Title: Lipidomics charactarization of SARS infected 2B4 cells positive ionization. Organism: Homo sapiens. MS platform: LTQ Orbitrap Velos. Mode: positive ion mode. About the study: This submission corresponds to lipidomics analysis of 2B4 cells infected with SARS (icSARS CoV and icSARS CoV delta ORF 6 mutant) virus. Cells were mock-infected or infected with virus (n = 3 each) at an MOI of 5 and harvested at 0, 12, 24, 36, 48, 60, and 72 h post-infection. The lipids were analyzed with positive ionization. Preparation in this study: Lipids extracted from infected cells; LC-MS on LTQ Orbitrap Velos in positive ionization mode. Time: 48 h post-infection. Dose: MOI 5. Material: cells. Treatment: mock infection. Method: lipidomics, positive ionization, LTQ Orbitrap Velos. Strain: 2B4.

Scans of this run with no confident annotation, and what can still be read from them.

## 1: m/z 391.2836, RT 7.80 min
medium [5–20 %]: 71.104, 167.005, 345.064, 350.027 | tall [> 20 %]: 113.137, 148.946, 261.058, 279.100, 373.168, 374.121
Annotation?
Ion formula probably C24H39O4+. Much of the strong signal is not assigned to this ion.

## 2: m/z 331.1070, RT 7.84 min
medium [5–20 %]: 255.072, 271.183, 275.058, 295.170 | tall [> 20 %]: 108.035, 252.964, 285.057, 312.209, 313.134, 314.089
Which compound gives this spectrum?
Ion formula probably C20H15N2O3+. This scan alone may not settle the call. Much of the strong signal is not assigned to this ion.

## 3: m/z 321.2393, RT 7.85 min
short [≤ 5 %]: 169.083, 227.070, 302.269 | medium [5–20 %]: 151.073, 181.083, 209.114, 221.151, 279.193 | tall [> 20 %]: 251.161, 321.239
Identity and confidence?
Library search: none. Candidate ion formulas, none certain: C18H34NaO3+ 0.13. Precursor loses C3H6 to 279.193.

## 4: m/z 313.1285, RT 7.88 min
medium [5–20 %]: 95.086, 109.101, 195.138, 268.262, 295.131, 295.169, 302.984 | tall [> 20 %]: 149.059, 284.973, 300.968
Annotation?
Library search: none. Formula: undetermined. Low-mass fragments fit 109.101 C8H13+, 95.086 C7H11+.

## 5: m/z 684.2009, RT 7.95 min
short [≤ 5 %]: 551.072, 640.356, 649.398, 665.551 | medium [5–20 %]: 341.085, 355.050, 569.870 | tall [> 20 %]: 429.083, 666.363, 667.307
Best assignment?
Likely siloxane background ion. This scan alone may not settle the call. (p = 0.93)

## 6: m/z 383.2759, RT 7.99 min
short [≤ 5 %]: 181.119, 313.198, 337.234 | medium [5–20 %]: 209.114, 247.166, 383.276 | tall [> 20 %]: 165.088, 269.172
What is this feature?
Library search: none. Candidate ion formulas, none certain: C20H40NaO5+ 0.20.

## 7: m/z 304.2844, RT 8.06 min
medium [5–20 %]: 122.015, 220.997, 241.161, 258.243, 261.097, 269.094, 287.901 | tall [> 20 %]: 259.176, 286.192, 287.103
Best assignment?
Composition C17H38NO3+; not identified further. This scan alone may not settle the call. Much of the strong signal is not assigned to this ion.

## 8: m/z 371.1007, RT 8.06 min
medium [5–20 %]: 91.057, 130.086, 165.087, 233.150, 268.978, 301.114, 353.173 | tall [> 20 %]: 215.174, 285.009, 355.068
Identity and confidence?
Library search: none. Formula: undetermined. Low-mass fragments fit 130.086 C6H12NO2+.

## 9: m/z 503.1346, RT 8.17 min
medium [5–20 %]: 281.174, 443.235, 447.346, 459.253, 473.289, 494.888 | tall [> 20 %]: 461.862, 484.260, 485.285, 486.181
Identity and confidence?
Ion formula probably C29H19N4O5+. This scan alone may not settle the call.

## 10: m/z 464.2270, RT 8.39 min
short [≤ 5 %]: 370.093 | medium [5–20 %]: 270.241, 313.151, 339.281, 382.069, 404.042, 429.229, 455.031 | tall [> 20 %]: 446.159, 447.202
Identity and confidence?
Ion formula probably C24H34NO8+. (p = 0.73).
Peak assignments: 447.202 = C24H31O8+ loss of NH3

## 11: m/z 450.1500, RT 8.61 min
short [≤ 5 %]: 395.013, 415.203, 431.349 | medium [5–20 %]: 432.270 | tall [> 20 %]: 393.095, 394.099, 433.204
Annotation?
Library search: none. Candidate ion formulas, none certain: C20H24N3O9+ 0.45.

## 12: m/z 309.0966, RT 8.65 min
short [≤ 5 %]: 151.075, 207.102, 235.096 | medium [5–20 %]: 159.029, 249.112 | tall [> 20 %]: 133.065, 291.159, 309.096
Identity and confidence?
Ion formula probably C15H17O7+. This scan alone may not settle the call.

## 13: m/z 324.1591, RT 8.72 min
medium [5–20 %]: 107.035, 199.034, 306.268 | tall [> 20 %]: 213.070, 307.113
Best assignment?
Likely formula C20H18O3 ([M+NH4]+, ion C20H22NO3+). This scan alone may not settle the call. (p = 0.80).
Peak assignments: 213.070 = C17H9+

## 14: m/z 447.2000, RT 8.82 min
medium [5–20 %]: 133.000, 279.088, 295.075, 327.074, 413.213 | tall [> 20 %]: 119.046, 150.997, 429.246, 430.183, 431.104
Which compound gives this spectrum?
Composition C24H31O8+; not identified further. This scan alone may not settle the call. Much of the strong signal is not assigned to this ion.

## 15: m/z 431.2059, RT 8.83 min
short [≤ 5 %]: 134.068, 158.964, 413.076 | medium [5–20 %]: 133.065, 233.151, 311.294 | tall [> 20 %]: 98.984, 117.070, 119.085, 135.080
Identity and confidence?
Ion formula probably C24H31O7+. (p = 0.63).
Peak assignments: 117.070 = C9H9+; 119.085 = C9H11+; 133.065 = C9H9O+; 135.080 = C9H11O+

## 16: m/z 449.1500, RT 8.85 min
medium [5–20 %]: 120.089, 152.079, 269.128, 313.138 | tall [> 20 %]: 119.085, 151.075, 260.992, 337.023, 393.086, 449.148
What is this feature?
Ion formula probably C19H31O8P2+. This scan alone may not settle the call. (p = 0.66).
Chance of each structure for C19H30O8P2 [M+H]+: CC(C)(C)c1ccc(OP2(=O)OCC3(COP(=O)(O)OC3)CO2)c(C(C)(C)C)c1: 32%; other: 68%
Peak assignments: 119.085 = C9H11+; 151.075 = C9H11O2+; 260.992 = C5H11O8P2+; 337.023 = C11H15O8P2+; 393.086 = C15H23O8P2+ loss of C4H8; 449.148 = C19H31O8P2+ precursor

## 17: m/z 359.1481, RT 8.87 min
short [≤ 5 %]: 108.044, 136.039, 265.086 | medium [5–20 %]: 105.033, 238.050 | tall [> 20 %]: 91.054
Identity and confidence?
Likely formula C20H22O6 ([M+H]+, ion C20H23O6+). (p = 0.78).
Peak assignments: 91.054 = C7H7+; 105.033 = C7H5O+

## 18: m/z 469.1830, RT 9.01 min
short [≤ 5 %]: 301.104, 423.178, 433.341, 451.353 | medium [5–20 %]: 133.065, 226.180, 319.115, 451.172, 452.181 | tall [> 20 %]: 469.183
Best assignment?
Ion formula probably C24H30NaO8+. This scan alone may not settle the call. (p = 0.70).
Peak assignments: 133.065 = C9H9O+; 301.104 = C15H18NaO5+; 319.115 = C15H20NaO6+; 423.178 = C23H28NaO6+ loss of CH2O2; 451.172 = C24H28NaO7+ loss of H2O; 452.181 = C24H29NaO7+•; 469.183 = C24H30NaO8+ precursor

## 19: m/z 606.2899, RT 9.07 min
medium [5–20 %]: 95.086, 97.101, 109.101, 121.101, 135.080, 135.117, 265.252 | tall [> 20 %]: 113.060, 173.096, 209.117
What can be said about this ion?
Likely formula C31H40O11 ([M+NH4]+, ion C31H44NO11+). (p = 0.79).
Peak assignments: 95.086 = C7H11+; 97.101 = C7H13+; 109.101 = C8H13+; 113.060 = C6H9O2+; 121.101 = C9H13+; 135.080 = C9H11O+; 135.117 = C10H15+; 173.096 = C12H13O+; 209.117 = C12H17O3+; 265.252 = C18H33O+

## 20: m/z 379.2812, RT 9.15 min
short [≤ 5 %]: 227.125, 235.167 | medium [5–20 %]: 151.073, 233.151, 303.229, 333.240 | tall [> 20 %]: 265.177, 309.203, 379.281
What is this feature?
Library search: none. Candidate ion formulas, none certain: C21H40NaO4+ 0.22.

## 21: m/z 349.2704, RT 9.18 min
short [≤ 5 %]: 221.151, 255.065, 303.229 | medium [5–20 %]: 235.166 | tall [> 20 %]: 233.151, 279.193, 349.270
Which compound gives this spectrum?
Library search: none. Candidate ion formulas, none certain: C20H38NaO3+ 0.24.

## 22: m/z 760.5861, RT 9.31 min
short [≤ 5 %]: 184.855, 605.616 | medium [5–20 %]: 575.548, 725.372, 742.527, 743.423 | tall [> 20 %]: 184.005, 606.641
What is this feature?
Ion formula probably C42H83NO8P+. This scan alone may not settle the call. Much of the strong signal is not assigned to this ion.

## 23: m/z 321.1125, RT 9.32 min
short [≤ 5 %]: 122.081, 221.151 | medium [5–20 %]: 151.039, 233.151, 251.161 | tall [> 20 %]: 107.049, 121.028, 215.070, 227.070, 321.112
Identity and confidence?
Likely formula C20H16O4 ([M+H]+, ion C20H17O4+). (p = 0.89).
Peak assignments: 107.049 = C7H7O+; 121.028 = C7H5O2+; 151.039 = C8H7O3+; 215.070 = C13H11O3+; 227.070 = C14H11O3+ loss of C6H6O; 321.112 = C20H17O4+ precursor

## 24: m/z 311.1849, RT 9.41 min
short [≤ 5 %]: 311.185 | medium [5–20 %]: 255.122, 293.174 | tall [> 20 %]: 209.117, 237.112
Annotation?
Likely formula C17H26O5 ([M+H]+, ion C17H27O5+). (p = 0.83).
Peak assignments: 209.117 = C12H17O3+; 237.112 = C13H17O4+ loss of C4H10O; 255.122 = C13H19O5+ loss of C4H8; 293.174 = C17H25O4+ loss of H2O; 311.185 = C17H27O5+ precursor

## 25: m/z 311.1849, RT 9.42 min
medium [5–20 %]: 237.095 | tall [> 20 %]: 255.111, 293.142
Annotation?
Ion formula probably C17H27O5+. This scan alone may not settle the call. Much of the strong signal is not assigned to this ion.

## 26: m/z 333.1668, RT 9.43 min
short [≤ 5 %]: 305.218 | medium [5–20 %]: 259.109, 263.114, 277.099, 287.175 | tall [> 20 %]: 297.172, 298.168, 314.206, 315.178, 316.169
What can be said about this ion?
Ion formula probably C17H26NaO5+. This scan alone may not settle the call. Much of the strong signal is not assigned to this ion.

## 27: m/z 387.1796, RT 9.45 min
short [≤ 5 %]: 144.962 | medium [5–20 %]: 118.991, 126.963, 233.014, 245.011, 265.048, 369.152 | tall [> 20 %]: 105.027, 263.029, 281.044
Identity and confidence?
Ion formula probably C22H27O6+. This scan alone may not settle the call. Much of the strong signal is not assigned to this ion.

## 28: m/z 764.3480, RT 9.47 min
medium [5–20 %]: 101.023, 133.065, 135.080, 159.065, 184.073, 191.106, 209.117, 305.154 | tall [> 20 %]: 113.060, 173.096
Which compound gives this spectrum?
Likely formula C38H50O15 ([M+NH4]+, ion C38H54NO15+). (p = 0.73).
Peak assignments: 101.023 = C4H5O3+; 113.060 = C6H9O2+; 133.065 = C9H9O+; 135.080 = C9H11O+; 159.065 = C7H11O4+; 173.096 = C12H13O+; 191.106 = C12H15O2+; 209.117 = C12H17O3+; 305.154 = C21H21O2+

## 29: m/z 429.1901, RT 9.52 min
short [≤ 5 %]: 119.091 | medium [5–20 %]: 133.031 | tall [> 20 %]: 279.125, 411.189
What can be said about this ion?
Composition C24H29O7+; not identified further. This scan alone may not settle the call.

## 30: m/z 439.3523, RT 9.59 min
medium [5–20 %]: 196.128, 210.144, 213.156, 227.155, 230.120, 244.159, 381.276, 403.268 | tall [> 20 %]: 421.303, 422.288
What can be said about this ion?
Ion formula probably C25H47N2O4+. This scan alone may not settle the call. Much of the strong signal is not assigned to this ion.

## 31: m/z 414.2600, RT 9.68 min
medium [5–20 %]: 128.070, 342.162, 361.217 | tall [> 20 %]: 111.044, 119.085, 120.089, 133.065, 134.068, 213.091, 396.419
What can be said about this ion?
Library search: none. Formula: undetermined. Low-mass fragments fit 128.070 C6H10NO2+, 119.085 C9H11+, 111.044 C6H7O2+.

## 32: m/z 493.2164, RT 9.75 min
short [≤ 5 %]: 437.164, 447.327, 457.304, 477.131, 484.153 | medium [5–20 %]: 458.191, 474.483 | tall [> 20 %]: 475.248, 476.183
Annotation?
Ion formula probably C24H33N2O9+. This scan alone may not settle the call.

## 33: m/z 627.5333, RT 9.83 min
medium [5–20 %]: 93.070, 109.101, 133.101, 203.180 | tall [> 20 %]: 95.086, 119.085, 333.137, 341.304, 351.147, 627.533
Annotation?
Ion formula probably C41H71O4+. (p = 0.74).
Peak assignments: 93.070 = C7H9+; 95.086 = C7H11+; 109.101 = C8H13+; 119.085 = C9H11+; 133.101 = C10H13+; 203.180 = C15H23+; 341.304 = C21H41O3+; 627.533 = C41H71O4+ precursor

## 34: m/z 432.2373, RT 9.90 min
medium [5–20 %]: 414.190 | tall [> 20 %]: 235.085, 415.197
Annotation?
Ion formula probably C24H34NO6+. This scan alone may not settle the call.
